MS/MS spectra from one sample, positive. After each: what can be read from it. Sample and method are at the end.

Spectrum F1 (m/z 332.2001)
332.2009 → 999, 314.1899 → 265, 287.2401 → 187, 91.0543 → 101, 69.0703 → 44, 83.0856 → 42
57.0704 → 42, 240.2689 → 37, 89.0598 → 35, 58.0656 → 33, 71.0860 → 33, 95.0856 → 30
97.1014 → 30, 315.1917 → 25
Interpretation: Precursor loses H2O to 314.1899. Low-mass fragments fit 97.1014 C7H13+, 95.0856 C7H11+, 91.0543 C7H7+, 89.0598 C4H9O2+, 83.0856 C6H11+, 71.0860 C5H11+, 69.0703 C5H9+, 58.0656 C3H8N+, 57.0704 C4H9+. Formula: undetermined. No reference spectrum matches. RT = 305 s

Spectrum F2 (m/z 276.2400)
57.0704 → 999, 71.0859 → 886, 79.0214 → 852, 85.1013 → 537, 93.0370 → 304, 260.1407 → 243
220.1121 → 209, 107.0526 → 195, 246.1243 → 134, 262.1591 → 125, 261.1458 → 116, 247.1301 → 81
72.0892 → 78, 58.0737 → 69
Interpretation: Low-mass fragments fit 85.1013 C6H13+, 71.0859 C5H11+, 57.0704 C4H9+. Formula: undetermined. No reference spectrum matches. RT = 306 s

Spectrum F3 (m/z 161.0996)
161.0993 → 999 [C8H17OS+ (precursor)], 69.0702 → 558 [C5H9+], 77.0059 → 300 [C2H5OS+], 62.9903 → 128 [CH3OS+], 121.0163 → 82, 139.0269 → 82
91.0212 → 77 [C3H7OS+], 57.0703 → 70 [C4H9+], 79.0216 → 69 [C2H7OS+], 111.1167 → 68 [C8H15+], 55.0548 → 67 [C4H7+], 97.1013 → 60 [C7H13+]
83.0857 → 56 [C6H11+], 67.0547 → 41 [C5H7+]
Interpretation: C8H17OS+; most likely C8H16OS as [M+H]+. No structure assigned. RT = 307 s.
Candidates for C8H16OS [M+H]+, with the chance of each: 1-sulfinyloctane, CCCCCCCC=S=O (22%); 3-butyl-1-oxido-2,3,4,5-tetrahydrothiophen-1-ium, CCCCC1CC[S+]([O-])C1 (4%); 2,4,6-trimethylthiane 1-oxide, CC1CC(C)S(=O)C(C)C1 (4%); not listed (70%)

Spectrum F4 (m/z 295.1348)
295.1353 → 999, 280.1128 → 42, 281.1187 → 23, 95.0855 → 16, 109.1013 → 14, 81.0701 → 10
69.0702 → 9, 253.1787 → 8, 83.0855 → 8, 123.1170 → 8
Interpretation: Low-mass fragments fit 123.1170 C9H15+, 109.1013 C8H13+, 95.0855 C7H11+, 83.0855 C6H11+, 81.0701 C6H9+, 69.0702 C5H9+. Ranked ion formulas (unconfirmed): C17H16FN4+ (score 0.48, explains 91%). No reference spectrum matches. RT = 308 s

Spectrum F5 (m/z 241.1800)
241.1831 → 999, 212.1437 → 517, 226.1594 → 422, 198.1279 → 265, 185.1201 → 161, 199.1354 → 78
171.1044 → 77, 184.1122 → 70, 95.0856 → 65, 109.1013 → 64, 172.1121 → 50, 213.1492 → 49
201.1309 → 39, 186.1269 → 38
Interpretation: Low-mass fragments fit 109.1013 C8H13+, 95.0856 C7H11+. Formula: undetermined. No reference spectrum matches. RT = 309 s

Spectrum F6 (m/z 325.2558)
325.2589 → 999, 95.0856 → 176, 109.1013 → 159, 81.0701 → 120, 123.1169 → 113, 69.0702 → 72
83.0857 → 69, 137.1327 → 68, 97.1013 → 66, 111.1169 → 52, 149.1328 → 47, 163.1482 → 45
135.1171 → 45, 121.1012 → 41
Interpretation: Low-mass fragments fit 163.1482 C12H19+, 149.1328 C11H17+, 137.1327 C10H17+, 135.1171 C10H15+, 123.1169 C9H15+, 121.1012 C9H13+, 111.1169 C8H15+, 109.1013 C8H13+, 97.1013 C7H13+, 95.0856 C7H11+, 83.0857 C6H11+, 81.0701 C6H9+, 69.0702 C5H9+. Ranked ion formulas (unconfirmed): C20H37OS+ (score 0.34, explains 96%). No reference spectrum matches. RT = 309 s

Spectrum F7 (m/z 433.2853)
212.1435 → 999 [C15H18N+], 226.1592 → 728 [C16H20N+], 198.1279 → 636 [C14H16N+], 186.1279 → 590 [C13H16N+], 172.1123 → 566 [C12H14N+], 230.1541 → 486 [C15H20NO+]
216.1389 → 414 [C14H18NO+], 244.1698 → 386 [C16H22NO+], 204.1387 → 368 [C13H18NO+], 101.0710 → 358 [C4H9N2O+], 415.2748 → 335 [C28H35N2O+], 190.1227 → 279 [C12H16NO+]
200.1436 → 271 [C14H18N+], 202.1228 → 196 [C13H16NO+]
Interpretation: C28H37N2O2+; most likely C28H36N2O2 as [M+H]+. No structure assigned. RT = 310 s

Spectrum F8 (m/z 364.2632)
364.2640 → 999 [C25H34NO+ (precursor)], 323.2402 → 125, 57.0704 → 43 [C4H9+], 95.0856 → 41 [C7H11+], 119.0858 → 38 [C9H11+], 133.1011 → 36 [C10H13+]
69.0703 → 33 [C5H9+], 81.0701 → 31 [C6H9+], 71.0859 → 30 [C5H11+], 109.1013 → 30 [C8H13+], 147.1173 → 27 [C11H15+], 59.0610 → 26
97.1011 → 25 [C7H13+], 80.9481 → 25
Interpretation: Tentative composition C25H34NO+. This ion alone may not settle the call. RT = 310 s

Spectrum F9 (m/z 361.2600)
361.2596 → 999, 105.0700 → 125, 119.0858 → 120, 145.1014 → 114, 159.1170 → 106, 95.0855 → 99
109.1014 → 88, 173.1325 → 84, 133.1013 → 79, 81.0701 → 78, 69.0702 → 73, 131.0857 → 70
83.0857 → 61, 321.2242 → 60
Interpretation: Low-mass fragments fit 173.1325 C13H17+, 159.1170 C12H15+, 145.1014 C11H13+, 133.1013 C10H13+, 131.0857 C10H11+, 119.0858 C9H11+, 109.1014 C8H13+, 105.0700 C8H9+, 95.0855 C7H11+, 83.0857 C6H11+, 81.0701 C6H9+, 69.0702 C5H9+. Ranked ion formulas (unconfirmed): C20H33N4O2+ (score 0.19, explains 91%). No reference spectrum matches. RT = 311 s

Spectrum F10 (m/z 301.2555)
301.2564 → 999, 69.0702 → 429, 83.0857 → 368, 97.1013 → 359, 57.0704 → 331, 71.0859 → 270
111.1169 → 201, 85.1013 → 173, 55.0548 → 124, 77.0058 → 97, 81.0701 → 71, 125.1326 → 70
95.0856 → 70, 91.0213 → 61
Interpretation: Low-mass fragments fit 125.1326 C9H17+, 111.1169 C8H15+, 97.1013 C7H13+, 95.0856 C7H11+, 85.1013 C6H13+, 83.0857 C6H11+, 81.0701 C6H9+, 71.0859 C5H11+, 69.0702 C5H9+, 57.0704 C4H9+, 55.0548 C4H7+. Ranked ion formulas (unconfirmed): C18H37OS+ (score 0.38, explains 100%). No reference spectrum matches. RT = 312 s

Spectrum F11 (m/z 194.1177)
194.1176 → 999 [C11H16NO2+ (precursor)], 135.0441 → 514 [C8H7O2+], 58.0656 → 142 [C3H8N+], 107.0492 → 23 [C7H7O+], 136.0477 → 21, 89.0597 → 16
Interpretation: C11H16NO2+; most likely C11H16NO2 as [M]+. No structure assigned. RT = 312 s.
Candidates for C11H16NO2 [M]+, with the chance of each: (4-carboxyphenyl)methyl-trimethylazanium, C[N+](C)(C)Cc1ccc(C(=O)O)cc1 (57%); (3-carboxyphenyl)methyl-trimethylazanium, C[N+](C)(C)Cc1cccc(C(=O)O)c1 (6%); not listed (37%)

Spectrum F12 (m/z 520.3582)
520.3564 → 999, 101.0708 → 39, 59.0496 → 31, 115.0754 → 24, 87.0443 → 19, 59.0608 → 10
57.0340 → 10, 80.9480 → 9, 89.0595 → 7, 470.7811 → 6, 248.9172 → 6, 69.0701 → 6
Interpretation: Low-mass fragments fit 101.0708 C4H9N2O+, 89.0595 C4H9O2+, 87.0443 C4H7O2+, 69.0701 C5H9+, 59.0608 C2H7N2+, 59.0496 C3H7O+, 57.0340 C3H5O+. Formula: undetermined. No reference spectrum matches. RT = 313 s

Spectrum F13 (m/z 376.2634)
376.2648 → 999 [C26H34NO+ (precursor)], 335.2389 → 249 [C24H31O+], 59.0609 → 97, 95.0855 → 69 [C7H11+], 81.0700 → 66 [C6H9+], 119.0857 → 61 [C9H11+]
159.1173 → 58 [C12H15+], 123.1170 → 57 [C9H15+], 105.0701 → 55 [C8H9+], 109.1013 → 52 [C8H13+], 69.0703 → 52 [C5H9+], 145.1013 → 43 [C11H13+]
133.1013 → 40 [C10H13+], 57.0703 → 40 [C4H9+]
Interpretation: Tentative composition C26H34NO+. RT = 314 s

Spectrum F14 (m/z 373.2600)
373.2596 → 999 [C20H37O6+ (precursor)], 59.0609 → 126, 95.0856 → 121 [C7H11+], 81.0700 → 103 [C6H9+], 109.1013 → 94 [C8H13+], 354.2214 → 83
119.0857 → 79 [C9H11+], 159.1168 → 78 [C12H15+], 169.1011 → 74 [C13H13+], 145.1012 → 74 [C11H13+], 105.0700 → 70 [C8H9+], 69.0702 → 70 [C5H9+]
133.1012 → 66 [C10H13+], 123.1167 → 65 [C9H15+]
Interpretation: Tentative composition C20H37O6+. This scan alone may not settle the call. RT = 314 s

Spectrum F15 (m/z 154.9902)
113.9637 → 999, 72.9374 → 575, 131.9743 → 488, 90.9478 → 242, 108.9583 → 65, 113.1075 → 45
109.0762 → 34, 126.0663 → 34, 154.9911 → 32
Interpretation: Likely inorganic or metal-containing ion. RT = 314 s

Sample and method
Source given for the study: environmental samples
Acquired on: Q Exactive
Preparation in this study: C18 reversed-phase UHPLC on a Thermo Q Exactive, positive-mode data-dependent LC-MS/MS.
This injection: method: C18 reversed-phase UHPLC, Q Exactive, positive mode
Data set: EMP 500 Metabolomics
Keywords: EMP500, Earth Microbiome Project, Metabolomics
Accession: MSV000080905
